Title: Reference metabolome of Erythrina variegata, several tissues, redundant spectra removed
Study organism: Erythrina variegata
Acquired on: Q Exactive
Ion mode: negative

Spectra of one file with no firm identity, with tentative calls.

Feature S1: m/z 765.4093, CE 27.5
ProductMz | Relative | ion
765.409 | 100.0 | C37H65O14S- precursor
80.965 | 73.6 | HO3S-
225.007 | 22.8 | C6H9O7S-
94.981 | 16.6 | CH3O3S-
164.986 | 14.1 | C4H5O5S-
79.957 | 13.5 | 
71.014 | 7.7 | C3H3O2-
148.991 | 6.9 | C4H5O4S-
78.986 | 6.7 | CH3O2S-
134.976 | 6.3 | C3H3O4S-
152.986 | 5.7 | C3H5O5S-
122.976 | 4.0 | C2H3O4S-
125.024 | 3.6 | C6H5O3-
183.139 | 3.5 | C11H19O2-
87.009 | 3.4 | C3H3O3-
206.997 | 3.1 | C6H7O6S-
101.024 | 2.8 | 
106.981 | 2.7 | 
509.168 | 2.4 | 
255.233 | 2.3 | 
73.029 | 1.9 | 
63.962 | 1.8 | 
Ion formula probably C37H65O14S-. (p = 0.50)

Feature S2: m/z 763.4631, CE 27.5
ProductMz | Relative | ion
763.463 | 100.0 | C42H67O12- precursor
85.029 | 16.8 | C4H5O2-
71.014 | 13.9 | C3H3O2-
75.009 | 13.0 | C2H3O3-
59.014 | 11.9 | C2H3O2-
99.009 | 10.3 | C4H3O3-
113.024 | 6.9 | C5H5O3-
61.988 | 6.1 | 
73.029 | 5.5 | C3H5O2-
83.014 | 2.4 | C4H3O2-
57.034 | 2.3 | C3H5O-
95.014 | 2.2 | C5H3O2-
439.358 | 2.1 | C30H47O2-
101.024 | 2.0 | C4H5O3-
68.998 | 1.7 | C3HO2-
89.025 | 1.6 | C3H5O3-
69.035 | 1.3 | C4H5O-
72.993 | 1.2 | C2HO3-
157.014 | 1.1 | C6H5O5-
55.019 | 1.0 | C3H3O-
87.009 | 0.9 | C3H3O3-
103.040 | 0.7 | C4H7O3-
Ion formula probably C42H67O12-. (p = 0.81)

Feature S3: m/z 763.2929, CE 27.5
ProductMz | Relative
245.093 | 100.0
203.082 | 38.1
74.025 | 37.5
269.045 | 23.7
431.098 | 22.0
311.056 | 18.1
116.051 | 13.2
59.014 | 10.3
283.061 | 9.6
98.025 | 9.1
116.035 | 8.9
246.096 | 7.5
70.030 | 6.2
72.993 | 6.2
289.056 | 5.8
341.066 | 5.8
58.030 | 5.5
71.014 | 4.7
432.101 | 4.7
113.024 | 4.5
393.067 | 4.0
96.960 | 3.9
By mass alone: 116.051 C8H6N-, 116.035 C4H6NO3-, 98.025 C4H4NO2-, 74.025 C2H4NO2-, 72.993 C2HO3-, 70.030 C3H4NO-, 59.014 C2H3O2-, 58.030 C2H4NO-. No confident formula. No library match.

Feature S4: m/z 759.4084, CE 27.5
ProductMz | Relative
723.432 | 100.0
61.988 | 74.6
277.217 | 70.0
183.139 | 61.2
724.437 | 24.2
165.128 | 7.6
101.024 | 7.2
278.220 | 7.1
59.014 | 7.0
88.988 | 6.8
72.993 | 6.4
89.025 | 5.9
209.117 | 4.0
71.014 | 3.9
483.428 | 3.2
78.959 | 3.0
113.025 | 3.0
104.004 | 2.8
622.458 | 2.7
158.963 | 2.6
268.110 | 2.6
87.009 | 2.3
Mass differences fit HCl to 723.432. By mass alone: 101.024 C4H5O3-, 89.025 C3H5O3-, 72.993 C2HO3-, 59.014 C2H3O2-. No confident formula. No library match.

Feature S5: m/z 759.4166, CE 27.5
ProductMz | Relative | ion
171.103 | 100.0 | C9H15O3-
309.207 | 38.7 | C18H29O4-
291.196 | 19.8 | C18H27O3-
253.092 | 10.3 | C9H17O8-
197.118 | 8.2 | C11H17O3-
59.014 | 5.9 | C2H3O2-
172.106 | 5.6 | 
235.082 | 5.1 | C9H15O7-
407.192 | 3.9 | 
310.210 | 3.1 | 
71.014 | 2.5 | 
61.988 | 2.4 | 
97.030 | 2.4 | 
545.295 | 2.4 | 
211.133 | 2.3 | 
101.025 | 2.2 | 
292.201 | 2.0 | 
Ion formula probably C38H63O15-. (p = 0.51)

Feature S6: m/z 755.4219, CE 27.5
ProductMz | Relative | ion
755.422 | 100.0 | C39H63O14- precursor
183.139 | 82.6 | C11H19O2-
197.118 | 29.0 | C11H17O3-
309.207 | 13.3 | C18H29O4-
165.128 | 11.9 | C11H17O-
227.129 | 8.9 | C12H19O4-
59.014 | 8.0 | C2H3O2-
111.082 | 7.1 | C7H11O-
71.014 | 6.7 | C3H3O2-
253.093 | 6.4 | C9H17O8-
184.142 | 5.8 | 
101.024 | 5.4 | C4H5O3-
209.118 | 4.4 | C12H17O3-
291.197 | 4.4 | C18H27O3-
199.134 | 4.1 | C11H19O3-
211.134 | 4.1 | C12H19O3-
463.219 | 3.8 | C21H35O11-
61.988 | 3.5 | 
89.024 | 3.5 | C3H5O3-
169.123 | 3.2 | 
293.212 | 3.0 | 
171.103 | 2.8 | 
Ion formula probably C39H63O14-. (p = 0.66)

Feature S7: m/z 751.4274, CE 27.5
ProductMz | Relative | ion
751.427 | 100.0 | C40H63O13- precursor
195.139 | 61.0 | C12H19O2-
293.212 | 21.9 | C18H29O3-
177.129 | 11.0 | C12H17O-
59.014 | 8.4 | C2H3O2-
275.201 | 4.8 | 
239.129 | 4.7 | C13H19O4-
253.094 | 4.7 | C9H17O8-
71.014 | 4.4 | C3H3O2-
61.988 | 4.2 | 
475.217 | 3.9 | C22H35O11-
101.024 | 3.7 | C4H5O3-
196.143 | 3.6 | 
223.133 | 3.1 | C13H19O3-
89.024 | 2.3 | 
235.082 | 2.1 | 
457.205 | 1.9 | 
221.117 | 1.8 | 
57.035 | 1.6 | 
70.945 | 1.6 | 
70.949 | 1.6 | 
171.102 | 1.4 | 
Ion formula probably C40H63O13-. (p = 0.63)

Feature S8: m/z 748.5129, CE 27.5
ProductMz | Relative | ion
712.536 | 100.0 | C40H74NO9-
748.510 | 28.5 | C40H75ClNO9- precursor
713.537 | 24.0 | 
59.014 | 20.6 | C2H3O2-
89.024 | 17.0 | C3H5O3-
71.014 | 16.8 | C3H3O2-
532.472 | 13.1 | 
119.035 | 10.3 | C4H7O4-
101.024 | 9.4 | C4H5O3-
179.056 | 6.3 | C6H11O6-
113.024 | 6.1 | C5H5O3-
85.029 | 4.2 | C4H5O2-
271.227 | 2.9 | 
95.013 | 2.7 | 
550.488 | 2.5 | 
161.045 | 2.3 | 
301.990 | 2.3 | 
67.910 | 2.1 | 
421.276 | 2.1 | 
147.903 | 2.0 | 
250.884 | 2.0 | 
A weak lead: HexCer 34:2;O3, C40H75NO9, [M+Cl]-. (p = 0.54)
